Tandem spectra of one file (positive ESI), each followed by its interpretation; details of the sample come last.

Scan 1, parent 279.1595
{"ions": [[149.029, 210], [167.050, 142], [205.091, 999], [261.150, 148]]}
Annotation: Ion formula probably C16H23O4+. This scan alone may not settle the call. Much of the strong signal is not assigned to this ion. RT = 12.0 min

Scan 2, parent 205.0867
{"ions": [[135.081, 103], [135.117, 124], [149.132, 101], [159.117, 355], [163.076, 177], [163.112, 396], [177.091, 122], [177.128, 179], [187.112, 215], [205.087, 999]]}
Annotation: Ion formula probably C12H13O3+. This scan alone may not settle the call. RT = 12.3 min

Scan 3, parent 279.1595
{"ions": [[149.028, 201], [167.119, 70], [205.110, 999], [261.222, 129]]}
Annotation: Ion formula C16H23O4+; adduct and structure open. This scan alone may not settle the call. Much of the strong signal is not assigned to this ion. RT = 12.5 min

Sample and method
Species: Homo sapiens
Acquired on: LTQ Velos ETD
Clinical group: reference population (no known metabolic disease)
Method: lipidomics LC-MS/MS positive mode
Material: cerebrospinal fluid
Project: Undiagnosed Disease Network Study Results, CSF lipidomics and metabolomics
